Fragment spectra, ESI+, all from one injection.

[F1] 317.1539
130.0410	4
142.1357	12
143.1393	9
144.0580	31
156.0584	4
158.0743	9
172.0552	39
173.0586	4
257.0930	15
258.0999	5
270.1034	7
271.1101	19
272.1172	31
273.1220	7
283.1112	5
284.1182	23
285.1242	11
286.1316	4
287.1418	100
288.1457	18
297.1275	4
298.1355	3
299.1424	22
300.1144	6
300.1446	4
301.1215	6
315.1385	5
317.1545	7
Neutral losses: H2O to 299.1424, CH2O to 287.1418, C2H6O to 271.1101. No confident formula. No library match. tR 234 s.

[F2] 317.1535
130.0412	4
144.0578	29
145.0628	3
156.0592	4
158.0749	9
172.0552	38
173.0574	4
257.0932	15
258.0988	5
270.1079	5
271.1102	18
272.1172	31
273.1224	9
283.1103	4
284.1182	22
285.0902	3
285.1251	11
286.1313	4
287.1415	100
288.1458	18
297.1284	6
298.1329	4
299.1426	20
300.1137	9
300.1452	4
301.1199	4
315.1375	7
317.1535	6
Neutral losses: H2O to 299.1426, CH2O to 287.1415, C2H6O to 271.1102. No confident formula. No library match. tR 236 s.

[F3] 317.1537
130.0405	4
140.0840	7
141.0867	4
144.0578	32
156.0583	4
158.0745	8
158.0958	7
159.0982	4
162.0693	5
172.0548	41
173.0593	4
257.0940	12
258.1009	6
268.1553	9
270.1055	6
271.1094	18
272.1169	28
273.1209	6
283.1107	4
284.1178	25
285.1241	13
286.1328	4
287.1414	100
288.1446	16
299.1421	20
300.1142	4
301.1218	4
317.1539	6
Neutral losses: H2O to 299.1421, CH2O to 287.1414. Low-mass fragments fit 158.0958 C11H12N+. Candidate ion formulas, none certain: C14H25N2O4S+ (score 0.47, explains 62%). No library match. tR 238 s.

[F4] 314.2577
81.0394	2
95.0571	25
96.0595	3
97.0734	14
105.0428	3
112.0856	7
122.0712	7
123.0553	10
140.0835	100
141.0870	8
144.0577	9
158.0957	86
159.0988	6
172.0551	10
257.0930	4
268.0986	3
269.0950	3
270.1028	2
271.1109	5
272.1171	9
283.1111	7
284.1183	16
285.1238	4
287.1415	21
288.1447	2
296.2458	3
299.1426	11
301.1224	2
Low-mass fragments fit 158.0957 C11H12N+, 122.0712 C6H8N3+. No confident formula. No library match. tR 239 s.

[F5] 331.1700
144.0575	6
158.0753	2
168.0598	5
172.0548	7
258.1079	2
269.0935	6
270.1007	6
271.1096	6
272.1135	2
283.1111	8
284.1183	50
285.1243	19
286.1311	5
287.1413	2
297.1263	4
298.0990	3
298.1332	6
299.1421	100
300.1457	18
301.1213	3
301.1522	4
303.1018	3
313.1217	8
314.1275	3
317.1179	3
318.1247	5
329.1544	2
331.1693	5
Tentative composition C23H23O2+. tR 239 s.
Peak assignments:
- m/z 283.1111 C21H15O+ loss of C2H8O
- m/z 284.1183 C21H16O+•
- m/z 299.1421 C22H19O+ loss of CH4O
- m/z 331.1693 C23H23O2+ precursor

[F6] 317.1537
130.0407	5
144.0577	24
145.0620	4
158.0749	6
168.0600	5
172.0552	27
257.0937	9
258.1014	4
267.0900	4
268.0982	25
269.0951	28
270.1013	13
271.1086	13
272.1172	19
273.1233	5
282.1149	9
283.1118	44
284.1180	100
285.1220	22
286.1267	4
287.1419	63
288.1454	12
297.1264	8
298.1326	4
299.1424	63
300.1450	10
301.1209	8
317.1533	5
Neutral losses: H2O to 299.1424, CH2O to 287.1419. Candidate ion formulas, none certain: C14H25N2O4S+ (score 0.57, explains 61%). The first would be C14H24N2O4S as [M+H]+. Assuming C14H25N2O4S+: fragment formulas: 301.1209 C13H21N2O4S+, 299.1424 C14H23N2O3S+, 287.1419 C13H23N2O3S+, 283.1118 C13H19N2O3S+, 282.1149 C14H20NO3S+, 269.0951 C12H17N2O3S+. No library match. tR 240 s.

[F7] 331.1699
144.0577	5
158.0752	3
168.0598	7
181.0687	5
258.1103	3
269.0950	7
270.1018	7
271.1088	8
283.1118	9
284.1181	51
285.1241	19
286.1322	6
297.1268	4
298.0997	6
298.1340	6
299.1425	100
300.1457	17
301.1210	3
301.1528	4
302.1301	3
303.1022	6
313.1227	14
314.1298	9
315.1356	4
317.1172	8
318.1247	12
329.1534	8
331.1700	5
Tentative composition C23H23O2+. tR 241 s.
Peak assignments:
- m/z 269.0950 C20H13O+ loss of C3H10O
- m/z 283.1118 C21H15O+ loss of C2H8O
- m/z 284.1181 C21H16O+•
- m/z 299.1425 C22H19O+ loss of CH4O
- m/z 331.1700 C23H23O2+ precursor

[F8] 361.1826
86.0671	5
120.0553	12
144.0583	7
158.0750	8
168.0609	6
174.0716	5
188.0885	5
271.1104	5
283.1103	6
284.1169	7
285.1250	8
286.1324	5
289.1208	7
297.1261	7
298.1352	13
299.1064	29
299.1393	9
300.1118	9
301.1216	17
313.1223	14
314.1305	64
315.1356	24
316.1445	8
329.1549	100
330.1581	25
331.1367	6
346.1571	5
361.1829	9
Neutral losses: CH4O to 329.1549. Low-mass fragments fit 120.0553 C6H6N3+. Candidate ion formulas, none certain: C24H25O3+ (score 0.13, explains 58%). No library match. tR 242 s.

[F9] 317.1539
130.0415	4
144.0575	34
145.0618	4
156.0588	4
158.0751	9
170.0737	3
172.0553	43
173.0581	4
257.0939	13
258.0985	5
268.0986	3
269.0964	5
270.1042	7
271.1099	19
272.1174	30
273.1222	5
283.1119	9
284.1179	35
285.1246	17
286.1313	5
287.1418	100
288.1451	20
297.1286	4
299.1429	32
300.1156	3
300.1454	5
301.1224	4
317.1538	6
Neutral losses: H2O to 299.1429, CH2O to 287.1418. Candidate ion formulas, none certain: C14H25N2O4S+ (score 0.47, explains 67%). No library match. tR 242 s.

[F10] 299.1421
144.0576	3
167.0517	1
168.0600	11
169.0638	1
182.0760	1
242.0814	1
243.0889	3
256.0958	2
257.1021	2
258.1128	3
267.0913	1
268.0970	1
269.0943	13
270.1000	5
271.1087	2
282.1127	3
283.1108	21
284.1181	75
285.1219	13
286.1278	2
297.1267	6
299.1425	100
Candidate ion formulas, none certain: C14H23N2O3S+ (score 0.24, explains 60%). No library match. tR 244 s.

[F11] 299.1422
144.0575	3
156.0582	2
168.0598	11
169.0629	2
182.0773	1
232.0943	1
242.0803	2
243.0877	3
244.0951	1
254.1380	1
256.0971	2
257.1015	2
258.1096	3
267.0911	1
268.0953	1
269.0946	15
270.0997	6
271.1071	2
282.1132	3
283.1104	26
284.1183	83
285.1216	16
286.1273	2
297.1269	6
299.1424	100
Candidate ion formulas, none certain: C14H23N2O3S+ (score 0.29, explains 52%); C22H19O+ (score 0.18, explains 46%). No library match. tR 245 s.

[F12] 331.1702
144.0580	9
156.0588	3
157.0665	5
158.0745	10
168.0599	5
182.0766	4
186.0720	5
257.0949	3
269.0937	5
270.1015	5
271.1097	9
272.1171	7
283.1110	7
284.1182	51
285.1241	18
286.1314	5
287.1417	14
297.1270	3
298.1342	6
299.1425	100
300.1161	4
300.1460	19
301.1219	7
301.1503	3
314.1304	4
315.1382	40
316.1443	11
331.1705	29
Tentative composition C23H23O2+. tR 246 s.
Peak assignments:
- m/z 283.1110 C21H15O+ loss of C2H8O
- m/z 284.1182 C21H16O+•
- m/z 287.1417 C21H19O+ loss of C2H4O
- m/z 299.1425 C22H19O+ loss of CH4O
- m/z 301.1219 C21H17O2+ loss of C2H6
- m/z 315.1382 C22H19O2+ loss of CH4
- m/z 331.1705 C23H23O2+ precursor

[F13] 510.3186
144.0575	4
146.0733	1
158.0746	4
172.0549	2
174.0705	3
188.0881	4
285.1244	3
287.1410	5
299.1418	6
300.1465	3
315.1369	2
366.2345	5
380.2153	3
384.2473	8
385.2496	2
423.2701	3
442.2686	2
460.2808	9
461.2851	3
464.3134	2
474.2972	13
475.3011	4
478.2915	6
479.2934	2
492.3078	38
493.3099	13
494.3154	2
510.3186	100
Neutral losses: H2O to 492.3078, CH4O to 478.2915, 2 H2O to 474.2972. No confident formula. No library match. tR 246 s.

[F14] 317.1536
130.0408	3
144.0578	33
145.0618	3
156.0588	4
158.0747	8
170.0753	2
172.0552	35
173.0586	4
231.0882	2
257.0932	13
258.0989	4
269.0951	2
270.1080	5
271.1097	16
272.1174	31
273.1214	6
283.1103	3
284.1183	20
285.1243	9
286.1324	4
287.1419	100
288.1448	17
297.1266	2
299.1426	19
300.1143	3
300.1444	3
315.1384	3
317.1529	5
Neutral losses: H2O to 299.1426, CH2O to 287.1419. Candidate ion formulas, none certain: C14H25N2O4S+ (score 0.42, explains 61%). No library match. tR 248 s.

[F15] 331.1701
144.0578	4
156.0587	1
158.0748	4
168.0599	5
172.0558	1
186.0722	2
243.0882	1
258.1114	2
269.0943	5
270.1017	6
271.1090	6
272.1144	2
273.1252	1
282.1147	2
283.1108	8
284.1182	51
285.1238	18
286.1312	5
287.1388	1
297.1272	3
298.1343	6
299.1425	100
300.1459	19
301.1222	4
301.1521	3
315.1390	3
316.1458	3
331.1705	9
Tentative composition C23H23O2+. tR 249 s.
Peak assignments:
- m/z 283.1108 C21H15O+ loss of C2H8O
- m/z 284.1182 C21H16O+•
- m/z 299.1425 C22H19O+ loss of CH4O
- m/z 331.1705 C23H23O2+ precursor

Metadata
Organism listed for the study: Several mushrooms species
Instrument: impact HD
Study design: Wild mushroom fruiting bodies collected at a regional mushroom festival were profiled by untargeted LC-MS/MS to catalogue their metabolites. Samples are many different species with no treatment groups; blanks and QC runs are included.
Run details: extract: methanol; setting: wild collected, mushroom festival, rural; material: mushroom fruiting body tissue
Study: Mount Pisgah Mushrooms 2019 Samples
Repository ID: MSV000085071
